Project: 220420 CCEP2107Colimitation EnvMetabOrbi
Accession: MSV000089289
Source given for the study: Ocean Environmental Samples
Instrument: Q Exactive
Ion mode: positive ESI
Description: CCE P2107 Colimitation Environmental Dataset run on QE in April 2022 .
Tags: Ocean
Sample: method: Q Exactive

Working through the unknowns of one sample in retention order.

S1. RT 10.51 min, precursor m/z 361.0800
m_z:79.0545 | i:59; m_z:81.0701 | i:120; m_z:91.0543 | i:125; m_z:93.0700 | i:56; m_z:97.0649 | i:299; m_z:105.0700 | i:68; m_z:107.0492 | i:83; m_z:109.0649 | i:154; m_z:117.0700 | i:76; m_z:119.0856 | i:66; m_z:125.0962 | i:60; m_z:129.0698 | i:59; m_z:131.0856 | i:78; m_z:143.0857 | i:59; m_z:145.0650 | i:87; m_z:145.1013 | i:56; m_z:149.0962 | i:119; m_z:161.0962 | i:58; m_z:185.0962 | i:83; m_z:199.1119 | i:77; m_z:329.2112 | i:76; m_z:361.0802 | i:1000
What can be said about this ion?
Ranked ion formulas (unconfirmed): C19H22BrO2+, score 0.64; C13H18N2O8P+, score 0.16. Under C19H22BrO2+: peaks explained: 199.1119 C14H15O+, 185.0962 C13H13O+, 161.0962 C11H13O+, 149.0962 C10H13O+, 145.1013 C11H13+, 145.0650 C10H9O+, 143.0857 C11H11+, 131.0856 C10H11+, 129.0698 C10H9+, 125.0962 C8H13O+, 119.0856 C9H11+, 117.0700 C9H9+, 109.0649 C7H9O+, 107.0492 C7H7O+, 105.0700 C8H9+, 97.0649 C6H9O+, 93.0700 C7H9+, 91.0543 C7H7+, 81.0701 C6H9+, 79.0545 C6H7+.

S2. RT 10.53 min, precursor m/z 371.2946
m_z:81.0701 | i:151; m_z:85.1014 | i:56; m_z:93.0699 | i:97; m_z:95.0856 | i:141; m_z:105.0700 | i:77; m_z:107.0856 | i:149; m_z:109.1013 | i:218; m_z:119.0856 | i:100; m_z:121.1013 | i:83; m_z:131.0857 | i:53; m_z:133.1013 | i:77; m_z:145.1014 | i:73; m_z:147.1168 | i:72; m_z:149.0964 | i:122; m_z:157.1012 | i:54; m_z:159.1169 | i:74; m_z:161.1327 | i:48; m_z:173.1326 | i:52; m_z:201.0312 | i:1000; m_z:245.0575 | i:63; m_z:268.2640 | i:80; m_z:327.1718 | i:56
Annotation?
C25H39O2+; most likely C25H38O2 as [M+H]+. No structure assigned.

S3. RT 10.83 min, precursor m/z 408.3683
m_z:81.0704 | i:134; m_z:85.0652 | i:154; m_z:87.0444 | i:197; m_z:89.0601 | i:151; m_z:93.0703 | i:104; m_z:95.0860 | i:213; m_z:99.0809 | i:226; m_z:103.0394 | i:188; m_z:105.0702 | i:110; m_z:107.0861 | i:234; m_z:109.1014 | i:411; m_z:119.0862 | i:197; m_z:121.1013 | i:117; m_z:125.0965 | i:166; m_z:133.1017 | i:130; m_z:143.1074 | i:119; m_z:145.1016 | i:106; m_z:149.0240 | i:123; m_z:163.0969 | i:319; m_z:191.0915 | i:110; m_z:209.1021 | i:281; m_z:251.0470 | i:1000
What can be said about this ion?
C22H50NO5+; most likely C22H46O5 as [M+NH4]+. No structure assigned. A better scan would help confirm this.
Assigned peaks: 163.0969: C7H15O4+; 145.1016: C11H13+; 143.1074: C8H15O2+; 133.1017: C10H13+; 125.0965: C8H13O+; 121.1013: C9H13+; 119.0862: C9H11+; 109.1014: C8H13+; 107.0861: C8H11+; 105.0702: C8H9+; 103.0394: C4H7O3+; 99.0809: C6H11O+; 95.0860: C7H11+; 93.0703: C7H9+; 87.0444: C4H7O2+; 85.0652: C5H9O+; 81.0704: C6H9+
Candidates for C22H46O5 [M+NH4]+, with the chance of each: 0.27 2-[2-[2-(2-tetradecoxyethoxy)ethoxy]ethoxy]ethanol, CCCCCCCCCCCCCCOCCOCCOCCOCCO; 0.73 not listed

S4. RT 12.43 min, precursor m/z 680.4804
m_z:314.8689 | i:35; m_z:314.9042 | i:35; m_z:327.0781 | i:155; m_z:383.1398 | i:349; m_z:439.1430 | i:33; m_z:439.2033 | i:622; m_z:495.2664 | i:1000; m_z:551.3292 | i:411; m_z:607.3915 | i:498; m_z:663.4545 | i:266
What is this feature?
[M+NH4]+ of C42H63O4P, probably Tris(2,4-di-tert-butylphenyl)phosphate, CC(C)(C)c1ccc(OP(=O)(Oc2ccc(C(C)(C)C)cc2C(C)(C)C)Oc2ccc(C(C)(C)C)cc2C(C)(C)C)c(C(C)(C)C)c1. Likely class: Organic phosphoric acids and derivatives.
Assigned peaks: 663.4545: C42H64O4P+ (loss of NH3); 607.3915: C38H56O4P+ (loss of C4H11N); 551.3292: C34H48O4P+; 495.2664: C30H40O4P+; 439.2033: C26H32O4P+; 327.0781: C18H16O4P+
Candidates for C42H63O4P [M+NH4]+, with the chance of each: 0.84 Tris(2,4-di-tert-butylphenyl)phosphate, CC(C)(C)c1ccc(OP(=O)(Oc2ccc(C(C)(C)C)cc2C(C)(C)C)Oc2ccc(C(C)(C)C)cc2C(C)(C)C)c(C(C)(C)C)c1; 0.16 not listed

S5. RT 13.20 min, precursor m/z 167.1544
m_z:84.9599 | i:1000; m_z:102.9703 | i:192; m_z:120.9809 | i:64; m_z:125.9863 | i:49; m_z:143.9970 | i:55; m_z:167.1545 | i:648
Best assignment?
Tentative composition C10H19N2+. The call may need more than this one scan. Much of the strong signal is not assigned to this ion.

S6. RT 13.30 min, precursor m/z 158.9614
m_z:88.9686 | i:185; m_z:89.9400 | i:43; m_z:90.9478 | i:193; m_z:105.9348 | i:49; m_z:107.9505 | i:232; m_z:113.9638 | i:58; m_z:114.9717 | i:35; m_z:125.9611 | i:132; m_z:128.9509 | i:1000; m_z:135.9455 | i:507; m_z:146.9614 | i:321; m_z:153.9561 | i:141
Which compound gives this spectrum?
Likely inorganic or metal-containing ion.

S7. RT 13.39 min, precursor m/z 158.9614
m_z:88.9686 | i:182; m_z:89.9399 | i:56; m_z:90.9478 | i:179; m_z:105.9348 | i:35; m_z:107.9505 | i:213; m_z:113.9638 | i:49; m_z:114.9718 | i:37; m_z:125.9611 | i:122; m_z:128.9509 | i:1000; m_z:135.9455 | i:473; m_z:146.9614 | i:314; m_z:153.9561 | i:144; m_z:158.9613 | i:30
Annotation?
Likely inorganic or metal-containing ion.

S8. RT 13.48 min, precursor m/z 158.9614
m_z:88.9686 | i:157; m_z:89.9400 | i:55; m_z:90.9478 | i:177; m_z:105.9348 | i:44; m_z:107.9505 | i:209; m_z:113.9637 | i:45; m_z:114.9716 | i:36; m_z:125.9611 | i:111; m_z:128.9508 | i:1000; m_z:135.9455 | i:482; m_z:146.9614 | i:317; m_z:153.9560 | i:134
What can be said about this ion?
Likely inorganic or metal-containing ion.

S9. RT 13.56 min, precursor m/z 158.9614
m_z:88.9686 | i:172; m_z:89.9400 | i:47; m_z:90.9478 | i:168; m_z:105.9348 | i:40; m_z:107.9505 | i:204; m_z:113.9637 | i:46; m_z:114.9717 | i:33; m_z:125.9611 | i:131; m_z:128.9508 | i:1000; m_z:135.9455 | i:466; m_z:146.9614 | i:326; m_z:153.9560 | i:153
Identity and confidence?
Likely inorganic or metal-containing ion.

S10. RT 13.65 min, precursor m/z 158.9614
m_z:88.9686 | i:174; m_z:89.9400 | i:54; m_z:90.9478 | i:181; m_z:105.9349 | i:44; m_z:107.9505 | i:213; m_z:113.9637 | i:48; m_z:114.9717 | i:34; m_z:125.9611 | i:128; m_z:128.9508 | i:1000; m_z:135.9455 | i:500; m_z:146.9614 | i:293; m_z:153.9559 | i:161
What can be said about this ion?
Likely inorganic or metal-containing ion.

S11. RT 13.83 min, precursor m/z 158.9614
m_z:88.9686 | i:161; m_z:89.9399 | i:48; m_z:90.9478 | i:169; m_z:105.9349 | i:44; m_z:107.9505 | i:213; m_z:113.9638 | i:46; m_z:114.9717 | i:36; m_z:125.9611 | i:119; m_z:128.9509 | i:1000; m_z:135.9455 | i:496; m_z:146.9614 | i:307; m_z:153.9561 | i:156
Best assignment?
Likely inorganic or metal-containing ion.

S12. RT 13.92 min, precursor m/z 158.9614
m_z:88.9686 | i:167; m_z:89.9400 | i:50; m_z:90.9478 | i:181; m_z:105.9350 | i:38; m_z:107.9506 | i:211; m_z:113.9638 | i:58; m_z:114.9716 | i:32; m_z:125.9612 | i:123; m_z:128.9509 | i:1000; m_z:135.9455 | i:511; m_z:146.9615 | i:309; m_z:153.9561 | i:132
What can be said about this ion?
Likely inorganic or metal-containing ion.

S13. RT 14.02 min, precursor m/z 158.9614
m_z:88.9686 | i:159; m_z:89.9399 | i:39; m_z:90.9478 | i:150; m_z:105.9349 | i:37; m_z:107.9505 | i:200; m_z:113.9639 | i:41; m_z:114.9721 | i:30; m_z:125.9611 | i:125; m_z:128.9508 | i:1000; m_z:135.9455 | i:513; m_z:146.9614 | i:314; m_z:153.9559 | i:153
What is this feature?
Likely inorganic or metal-containing ion.
